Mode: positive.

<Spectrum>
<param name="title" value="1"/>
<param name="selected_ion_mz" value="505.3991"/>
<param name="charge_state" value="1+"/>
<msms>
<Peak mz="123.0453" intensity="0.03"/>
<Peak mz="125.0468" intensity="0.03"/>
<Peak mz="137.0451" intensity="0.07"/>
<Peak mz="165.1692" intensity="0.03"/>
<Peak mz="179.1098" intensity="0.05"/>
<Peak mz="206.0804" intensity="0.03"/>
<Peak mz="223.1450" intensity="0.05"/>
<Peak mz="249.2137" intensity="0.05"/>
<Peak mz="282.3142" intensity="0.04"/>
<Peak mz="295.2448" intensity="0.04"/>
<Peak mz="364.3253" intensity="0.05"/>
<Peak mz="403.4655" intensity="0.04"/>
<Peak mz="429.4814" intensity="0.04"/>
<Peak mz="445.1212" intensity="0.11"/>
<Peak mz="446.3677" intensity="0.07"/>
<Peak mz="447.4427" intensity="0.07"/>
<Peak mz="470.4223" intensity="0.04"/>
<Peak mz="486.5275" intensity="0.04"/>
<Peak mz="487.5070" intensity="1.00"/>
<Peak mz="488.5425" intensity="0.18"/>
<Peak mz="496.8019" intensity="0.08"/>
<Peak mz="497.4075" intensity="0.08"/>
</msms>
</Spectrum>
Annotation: Best ion formula, uncertain: C30H53N2O4+. This scan alone may not settle the call. tR 62.4 min.

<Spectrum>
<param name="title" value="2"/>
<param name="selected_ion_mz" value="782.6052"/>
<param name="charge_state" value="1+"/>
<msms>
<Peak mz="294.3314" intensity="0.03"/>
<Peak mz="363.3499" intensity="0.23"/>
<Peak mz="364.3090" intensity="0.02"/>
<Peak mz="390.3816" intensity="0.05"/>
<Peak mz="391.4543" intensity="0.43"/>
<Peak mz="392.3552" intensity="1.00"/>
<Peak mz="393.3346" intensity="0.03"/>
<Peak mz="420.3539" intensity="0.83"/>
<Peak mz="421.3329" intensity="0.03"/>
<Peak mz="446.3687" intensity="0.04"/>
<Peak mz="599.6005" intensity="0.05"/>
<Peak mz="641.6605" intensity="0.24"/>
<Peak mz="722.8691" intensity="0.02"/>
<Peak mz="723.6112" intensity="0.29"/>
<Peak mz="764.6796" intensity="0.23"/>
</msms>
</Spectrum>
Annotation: Ion formula C45H85NO7P+; adduct and structure open. This scan alone may not settle the call. tR 62.0 min.

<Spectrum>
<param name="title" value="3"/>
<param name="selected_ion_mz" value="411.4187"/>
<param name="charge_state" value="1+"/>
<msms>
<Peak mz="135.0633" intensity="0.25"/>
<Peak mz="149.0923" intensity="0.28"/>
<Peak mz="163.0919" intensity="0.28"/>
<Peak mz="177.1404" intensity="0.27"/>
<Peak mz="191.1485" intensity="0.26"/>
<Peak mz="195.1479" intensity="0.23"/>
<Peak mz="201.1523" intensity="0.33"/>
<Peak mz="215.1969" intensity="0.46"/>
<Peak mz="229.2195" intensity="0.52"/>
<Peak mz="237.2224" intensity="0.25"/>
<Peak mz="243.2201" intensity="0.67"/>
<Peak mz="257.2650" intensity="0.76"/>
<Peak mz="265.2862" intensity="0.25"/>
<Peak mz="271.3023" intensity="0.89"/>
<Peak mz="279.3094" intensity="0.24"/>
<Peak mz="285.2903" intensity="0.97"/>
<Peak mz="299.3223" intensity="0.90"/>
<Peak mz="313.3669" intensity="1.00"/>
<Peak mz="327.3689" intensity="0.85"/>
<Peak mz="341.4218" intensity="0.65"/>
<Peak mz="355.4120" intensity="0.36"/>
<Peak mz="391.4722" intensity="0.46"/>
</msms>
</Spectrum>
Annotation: Best ion formula, uncertain: C27H55O2+. This scan alone may not settle the call. Some main peaks are unassigned, so the spectrum may be mixed. tR 62.5 min.

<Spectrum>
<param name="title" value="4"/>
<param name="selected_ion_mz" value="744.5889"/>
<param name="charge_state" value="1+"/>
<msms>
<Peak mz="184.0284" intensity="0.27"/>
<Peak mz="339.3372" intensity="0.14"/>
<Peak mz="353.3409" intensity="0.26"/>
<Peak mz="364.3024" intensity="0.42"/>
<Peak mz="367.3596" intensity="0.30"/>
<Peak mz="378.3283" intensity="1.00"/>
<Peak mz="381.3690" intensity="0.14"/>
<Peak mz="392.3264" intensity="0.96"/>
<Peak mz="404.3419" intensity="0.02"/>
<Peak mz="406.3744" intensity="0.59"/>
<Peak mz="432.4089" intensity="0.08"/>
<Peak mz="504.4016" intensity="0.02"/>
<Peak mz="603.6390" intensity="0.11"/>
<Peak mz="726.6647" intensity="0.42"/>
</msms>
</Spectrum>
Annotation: Ion formula C42H83NO7P+; adduct and structure open. This scan alone may not settle the call. tR 61.8 min.

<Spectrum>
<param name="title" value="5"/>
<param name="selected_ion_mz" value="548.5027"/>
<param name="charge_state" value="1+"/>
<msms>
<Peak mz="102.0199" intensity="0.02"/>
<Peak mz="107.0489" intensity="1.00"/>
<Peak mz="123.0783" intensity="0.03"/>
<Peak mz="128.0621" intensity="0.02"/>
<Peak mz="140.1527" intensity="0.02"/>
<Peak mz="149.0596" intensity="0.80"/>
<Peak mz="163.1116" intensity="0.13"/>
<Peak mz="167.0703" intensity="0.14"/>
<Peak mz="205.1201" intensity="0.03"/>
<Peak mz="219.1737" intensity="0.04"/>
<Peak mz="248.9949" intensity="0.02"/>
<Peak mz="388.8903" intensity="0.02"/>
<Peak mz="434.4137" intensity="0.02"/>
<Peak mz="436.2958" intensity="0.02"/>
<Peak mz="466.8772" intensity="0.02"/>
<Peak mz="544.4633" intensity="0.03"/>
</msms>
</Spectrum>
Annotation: Likely Irganox 1076, CCCCCCCCCCCCCCCCCCOC(=O)CCc1cc(C(C)(C)C)c(O)c(C(C)(C)C)c1 or a close isomer (C35H62O3, [M+NH4]+). Class: Fatty Acyls. Estimated probability 0.81. tR 62.1 min.
Candidates for C35H62O3 [M+NH4]+, with the chance of each: Irganox 1076, CCCCCCCCCCCCCCCCCCOC(=O)CCc1cc(C(C)(C)C)c(O)c(C(C)(C)C)c1: 81%; none of these: 19%
Assigned peaks: m/z 167.0703 C9H11O3+; m/z 163.1116 C11H15O+; m/z 149.0596 C9H9O2+; m/z 107.0489 C7H7O+

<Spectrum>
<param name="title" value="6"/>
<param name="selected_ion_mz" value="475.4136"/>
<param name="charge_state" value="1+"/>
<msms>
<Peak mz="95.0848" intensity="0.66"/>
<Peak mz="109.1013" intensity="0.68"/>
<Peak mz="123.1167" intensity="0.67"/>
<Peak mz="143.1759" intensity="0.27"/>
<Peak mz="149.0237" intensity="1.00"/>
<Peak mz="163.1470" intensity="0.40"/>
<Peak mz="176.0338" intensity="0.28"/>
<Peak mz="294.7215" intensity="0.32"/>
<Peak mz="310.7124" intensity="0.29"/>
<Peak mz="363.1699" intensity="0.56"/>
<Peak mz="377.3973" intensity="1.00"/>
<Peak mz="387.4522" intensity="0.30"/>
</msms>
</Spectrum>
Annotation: Best ion formula, uncertain: C31H55O3+. tR 62.2 min.

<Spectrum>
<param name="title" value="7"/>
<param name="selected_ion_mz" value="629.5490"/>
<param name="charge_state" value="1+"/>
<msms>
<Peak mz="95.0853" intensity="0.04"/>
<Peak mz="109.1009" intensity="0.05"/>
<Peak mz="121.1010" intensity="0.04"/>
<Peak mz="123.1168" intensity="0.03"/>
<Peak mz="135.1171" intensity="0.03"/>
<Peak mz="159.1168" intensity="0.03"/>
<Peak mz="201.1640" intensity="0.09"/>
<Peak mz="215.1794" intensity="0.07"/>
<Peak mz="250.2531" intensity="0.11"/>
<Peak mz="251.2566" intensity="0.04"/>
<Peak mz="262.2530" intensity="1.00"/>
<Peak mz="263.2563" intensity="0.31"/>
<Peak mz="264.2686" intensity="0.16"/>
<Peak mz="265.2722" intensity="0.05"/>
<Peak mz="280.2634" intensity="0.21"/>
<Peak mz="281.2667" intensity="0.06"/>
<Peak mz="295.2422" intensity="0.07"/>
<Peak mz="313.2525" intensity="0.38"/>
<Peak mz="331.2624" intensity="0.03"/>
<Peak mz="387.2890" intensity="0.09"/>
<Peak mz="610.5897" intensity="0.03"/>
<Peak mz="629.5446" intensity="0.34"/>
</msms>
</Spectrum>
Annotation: Best ion formula, uncertain: C41H73O4+. This scan alone may not settle the call. Some main peaks are unassigned, so the spectrum may be mixed. tR 61.9 min.

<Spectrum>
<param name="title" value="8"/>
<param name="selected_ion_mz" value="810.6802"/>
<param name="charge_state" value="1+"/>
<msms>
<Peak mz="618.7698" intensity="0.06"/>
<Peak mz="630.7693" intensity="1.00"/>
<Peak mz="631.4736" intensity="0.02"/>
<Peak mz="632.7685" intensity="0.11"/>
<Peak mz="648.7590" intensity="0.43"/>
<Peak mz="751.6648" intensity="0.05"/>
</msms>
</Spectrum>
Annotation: Ion formula C48H92NO8+; adduct and structure open. This scan alone may not settle the call. Some main peaks are unassigned, so the spectrum may be mixed. tR 62.5 min.

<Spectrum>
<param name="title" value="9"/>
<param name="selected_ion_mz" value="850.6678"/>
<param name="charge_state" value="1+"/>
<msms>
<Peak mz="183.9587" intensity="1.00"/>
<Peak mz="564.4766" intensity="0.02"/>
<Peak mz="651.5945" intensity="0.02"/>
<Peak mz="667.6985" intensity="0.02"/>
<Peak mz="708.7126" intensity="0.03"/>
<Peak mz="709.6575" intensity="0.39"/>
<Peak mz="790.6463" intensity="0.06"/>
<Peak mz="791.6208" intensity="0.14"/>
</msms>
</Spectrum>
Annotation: Best ion formula, uncertain: C50H93NO7P+. This scan alone may not settle the call. tR 61.8 min.

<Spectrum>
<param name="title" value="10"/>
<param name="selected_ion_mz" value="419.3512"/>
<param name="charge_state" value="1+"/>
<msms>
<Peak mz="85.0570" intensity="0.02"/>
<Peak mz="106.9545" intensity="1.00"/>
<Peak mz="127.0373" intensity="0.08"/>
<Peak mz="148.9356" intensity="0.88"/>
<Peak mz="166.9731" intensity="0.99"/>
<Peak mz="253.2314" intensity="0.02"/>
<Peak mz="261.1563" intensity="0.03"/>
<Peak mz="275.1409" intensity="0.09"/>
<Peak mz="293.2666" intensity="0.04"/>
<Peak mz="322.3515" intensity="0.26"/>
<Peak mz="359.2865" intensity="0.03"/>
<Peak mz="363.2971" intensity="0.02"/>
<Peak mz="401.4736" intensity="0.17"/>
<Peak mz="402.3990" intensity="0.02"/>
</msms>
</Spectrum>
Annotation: Ion formula C27H47O3+; adduct and structure open. This scan alone may not settle the call. Some main peaks are unassigned, so the spectrum may be mixed. tR 62.3 min.

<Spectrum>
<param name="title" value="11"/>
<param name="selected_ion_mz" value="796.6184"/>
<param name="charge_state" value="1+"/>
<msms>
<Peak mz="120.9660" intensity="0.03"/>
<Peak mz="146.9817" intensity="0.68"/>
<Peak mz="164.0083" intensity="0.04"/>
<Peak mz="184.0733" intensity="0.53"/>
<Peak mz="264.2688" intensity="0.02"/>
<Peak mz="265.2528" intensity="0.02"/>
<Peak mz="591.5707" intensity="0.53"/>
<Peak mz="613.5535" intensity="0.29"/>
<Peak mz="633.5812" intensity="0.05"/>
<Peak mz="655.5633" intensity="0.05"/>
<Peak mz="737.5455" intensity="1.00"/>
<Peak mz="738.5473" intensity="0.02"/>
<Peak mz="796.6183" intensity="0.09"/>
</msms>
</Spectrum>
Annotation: Best ion formula, uncertain: C44H88NNaO7P+. Class: Glycerophospholipids. Estimated probability 0.80. tR 62.0 min.
Assigned peaks: m/z 796.6183 precursor; m/z 737.5455 C41H79NaO7P+; m/z 164.0083 C2H8NNaO4P+; m/z 146.9817 C2H5NaO4P+

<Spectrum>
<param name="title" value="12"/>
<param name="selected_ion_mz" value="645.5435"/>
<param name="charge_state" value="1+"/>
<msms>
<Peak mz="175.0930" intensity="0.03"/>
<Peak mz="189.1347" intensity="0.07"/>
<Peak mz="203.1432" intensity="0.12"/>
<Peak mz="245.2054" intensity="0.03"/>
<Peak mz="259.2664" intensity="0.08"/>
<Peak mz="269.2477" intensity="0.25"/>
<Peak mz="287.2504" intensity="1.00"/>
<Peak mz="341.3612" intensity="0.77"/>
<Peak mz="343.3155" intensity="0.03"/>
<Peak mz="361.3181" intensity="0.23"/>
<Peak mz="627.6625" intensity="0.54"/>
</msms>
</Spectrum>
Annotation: Best ion formula, uncertain: C41H73O5+. This scan alone may not settle the call. Some main peaks are unassigned, so the spectrum may be mixed. tR 61.7 min.

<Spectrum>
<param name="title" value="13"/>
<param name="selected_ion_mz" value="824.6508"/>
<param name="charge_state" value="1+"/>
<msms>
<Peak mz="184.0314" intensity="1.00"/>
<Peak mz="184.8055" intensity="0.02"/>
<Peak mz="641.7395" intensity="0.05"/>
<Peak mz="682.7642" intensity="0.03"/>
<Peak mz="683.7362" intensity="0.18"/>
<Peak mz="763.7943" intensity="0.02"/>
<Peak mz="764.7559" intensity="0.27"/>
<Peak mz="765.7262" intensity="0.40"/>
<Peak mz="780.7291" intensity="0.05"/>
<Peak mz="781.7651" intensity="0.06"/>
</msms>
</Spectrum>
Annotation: Best ion formula, uncertain: C48H91NO7P+. This scan alone may not settle the call. Estimated probability 0.70. tR 61.7 min.

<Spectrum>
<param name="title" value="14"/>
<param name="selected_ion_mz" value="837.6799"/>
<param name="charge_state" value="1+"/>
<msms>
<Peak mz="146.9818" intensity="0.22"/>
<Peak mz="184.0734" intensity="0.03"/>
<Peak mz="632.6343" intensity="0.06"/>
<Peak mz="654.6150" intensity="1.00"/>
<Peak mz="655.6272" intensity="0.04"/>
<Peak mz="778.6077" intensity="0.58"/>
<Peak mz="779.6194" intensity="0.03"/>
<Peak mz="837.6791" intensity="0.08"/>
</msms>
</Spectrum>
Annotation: Probably SM 42:1;O2, C47H95N2O6P, as [M+Na]+. Estimated probability 0.82. tR 61.9 min.
Assigned peaks: m/z 837.6791 precursor; m/z 778.6077 C44H86NNaO6P+; m/z 654.6150 C42H81NNaO2+; m/z 632.6343 C42H82NO2+; m/z 146.9818 C2H5NaO4P+

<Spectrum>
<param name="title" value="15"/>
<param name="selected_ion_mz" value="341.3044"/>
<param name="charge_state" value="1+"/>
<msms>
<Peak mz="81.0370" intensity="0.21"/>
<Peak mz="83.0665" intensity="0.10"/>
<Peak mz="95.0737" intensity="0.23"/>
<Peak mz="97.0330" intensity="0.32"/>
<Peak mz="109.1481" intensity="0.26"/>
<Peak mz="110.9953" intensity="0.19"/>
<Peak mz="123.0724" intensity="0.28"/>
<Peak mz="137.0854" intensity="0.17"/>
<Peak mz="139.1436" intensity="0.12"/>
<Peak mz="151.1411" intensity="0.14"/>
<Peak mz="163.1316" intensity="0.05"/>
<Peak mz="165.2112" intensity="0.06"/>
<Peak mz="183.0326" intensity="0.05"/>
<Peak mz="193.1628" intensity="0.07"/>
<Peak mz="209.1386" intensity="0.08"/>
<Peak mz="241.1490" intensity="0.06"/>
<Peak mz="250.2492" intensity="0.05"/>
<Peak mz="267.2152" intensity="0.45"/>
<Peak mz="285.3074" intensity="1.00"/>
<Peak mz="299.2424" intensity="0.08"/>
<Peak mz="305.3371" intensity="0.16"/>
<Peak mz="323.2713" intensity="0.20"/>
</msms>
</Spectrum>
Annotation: Best ion formula, uncertain: C21H41O3+. This scan alone may not settle the call. Some main peaks are unassigned, so the spectrum may be mixed. tR 61.8 min.

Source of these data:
Organism: Homo sapiens
Mass spectrometer: LTQ Orbitrap Velos
Treatment: MERS-CoV expressing RFP infection
Time: 12 hours
Method: lipidomics, positive mode
Material: Calu-3 2B4 cells
Title: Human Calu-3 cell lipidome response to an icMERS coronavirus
